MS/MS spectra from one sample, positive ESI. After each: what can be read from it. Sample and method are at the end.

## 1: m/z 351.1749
peak_list = {70.0660: (276, "C4H8N+"), 72.0817: (218, "C4H10N+"), 84.0452: (76, "C4H6NO+"), 84.0816: (164, "C5H10N+"), 86.0608: (128, "C4H8NO+"), 86.0972: (423, "C5H12N+"), 120.0813: (166, "C8H10N+"), 129.1028: (235, "C6H13N2O+"), 130.0504: (177, "C5H8NO3+"), 143.1183: (70, "C7H15N2O+"), 147.0768: (213, "C5H11N2O3+"), 150.0916: (97, "C9H12NO+"), 154.0503: (93, "C7H8NO3+"), 164.1075: (119, "C10H14NO+"), 177.1029: (107, "C10H13N2O+"), 189.1238: (133, "C8H17N2O3+"), 221.1286: 78, 230.1399: 47, 267.1346: 999, 297.1451: 174, 315.1555: 265, 333.1664: (107, "C13H22N6NaO3+ (loss of H2O)")}
Ion formula probably C13H24N6NaO4+. Another ion of the same compound would help confirm this. RT = 0.7 min

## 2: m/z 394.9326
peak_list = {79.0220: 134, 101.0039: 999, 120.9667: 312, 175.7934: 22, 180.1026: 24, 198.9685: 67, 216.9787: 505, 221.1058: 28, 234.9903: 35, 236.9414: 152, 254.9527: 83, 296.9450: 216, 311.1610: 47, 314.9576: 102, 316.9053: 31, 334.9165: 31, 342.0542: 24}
Reads as inorganic or metal-containing ion. RT = 0.7 min

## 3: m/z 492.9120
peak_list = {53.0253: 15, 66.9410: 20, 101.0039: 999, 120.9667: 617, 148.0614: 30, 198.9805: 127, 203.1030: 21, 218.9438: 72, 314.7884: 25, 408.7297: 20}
Tentative formulas, best first: C10H11ClNaO15S2+ (score 0.72, explains 69%). The first would be C10H11ClO15S2 as [M+Na]+. If C10H11ClNaO15S2+: assigned ions: 198.9805 C8H4ClO4+, 120.9667 CH3ClNaO3+, 101.0039 C2H6NaOS+. RT = 0.7 min

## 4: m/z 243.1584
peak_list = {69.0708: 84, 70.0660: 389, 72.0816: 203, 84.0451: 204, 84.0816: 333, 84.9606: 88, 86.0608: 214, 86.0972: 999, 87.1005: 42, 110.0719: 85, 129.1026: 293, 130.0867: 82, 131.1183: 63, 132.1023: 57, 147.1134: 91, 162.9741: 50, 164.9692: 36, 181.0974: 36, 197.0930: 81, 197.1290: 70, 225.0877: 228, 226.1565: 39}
By mass alone: 110.0719 C5H8N3+, 86.0972 C5H12N+, 84.0816 C5H10N+. RT = 0.9 min

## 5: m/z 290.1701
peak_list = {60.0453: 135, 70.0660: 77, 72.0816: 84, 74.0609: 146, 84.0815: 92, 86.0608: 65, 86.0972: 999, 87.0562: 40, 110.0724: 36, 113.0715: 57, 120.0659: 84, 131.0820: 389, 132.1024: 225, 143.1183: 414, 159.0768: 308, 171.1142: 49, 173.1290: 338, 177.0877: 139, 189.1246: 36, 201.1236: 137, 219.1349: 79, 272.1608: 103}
Mass differences fit H2O to 272.1608. By mass alone: 173.1290 C8H17N2O2+, 159.0768 C6H11N2O3+, 143.1183 C7H15N2O+, 132.1024 C6H14NO2+, 131.0820 C5H11N2O2+, 120.0659 C4H10NO3+, 113.0715 C5H9N2O+, 86.0972 C5H12N+, 86.0608 C4H8NO+, 84.0815 C5H10N+. RT = 1.1 min

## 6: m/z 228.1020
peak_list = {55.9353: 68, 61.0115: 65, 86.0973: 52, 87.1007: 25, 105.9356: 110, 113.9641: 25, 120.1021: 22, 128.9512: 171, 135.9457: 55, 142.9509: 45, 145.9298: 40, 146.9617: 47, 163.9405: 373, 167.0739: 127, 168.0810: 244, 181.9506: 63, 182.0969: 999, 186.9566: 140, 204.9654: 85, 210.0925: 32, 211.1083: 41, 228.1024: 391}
Mass differences fit CH2O2 to 182.0969, C2H4O2 to 168.0810. RT = 4.1 min

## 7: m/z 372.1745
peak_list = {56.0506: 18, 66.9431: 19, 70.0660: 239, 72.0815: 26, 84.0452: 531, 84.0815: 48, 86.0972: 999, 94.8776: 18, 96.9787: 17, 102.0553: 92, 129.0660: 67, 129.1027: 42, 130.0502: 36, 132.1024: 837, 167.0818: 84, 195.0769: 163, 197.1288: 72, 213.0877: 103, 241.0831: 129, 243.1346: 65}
By mass alone: 167.0818 C8H11N2O2+, 132.1024 C6H14NO2+, 129.0660 C5H9N2O2+, 102.0553 C4H8NO2+, 86.0972 C5H12N+, 84.0452 C4H6NO+. Tentative formulas, best first: C20H26N3O2S+ (score 0.47, explains 63%). RT = 4.1 min

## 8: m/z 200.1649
peak_list = {55.9354: 134, 57.0708: (282, "C4H9+"), 58.0661: (148, "C3H8N+"), 60.0453: (685, "C2H6NO+"), 67.0551: (117, "C5H7+"), 81.0707: (292, "C6H9+"), 85.0656: (715, "C5H9O+"), 88.9690: 128, 95.0863: (266, "C7H11+"), 100.0761: (101, "C5H10NO+"), 102.0920: (62, "C5H12NO+ (loss of C6H10O)"), 103.0760: (174, "C5H11O2+ (loss of C6H11N)"), 107.9511: 75, 117.9600: 80, 128.9512: 835, 135.9458: 242, 144.1023: (731, "C7H14NO2+ (loss of C4H8)"), 146.9616: 209, 147.1173: (159, "C11H15+ (loss of 2 H2O + NH3)"), 158.9617: 270, 165.1278: (86, "C11H17O+ (loss of H2O + NH3)"), 200.1650: (999, "precursor")}
Ion formula C11H22NO2+; adduct and structure open. RT = 6.9 min

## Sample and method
MS platform: Q Exactive
Method: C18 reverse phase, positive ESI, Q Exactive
Time: 0 h
Extract: methanol-water 1:1
Treatment: chemical mixture added
Run type: medium control
Dataset: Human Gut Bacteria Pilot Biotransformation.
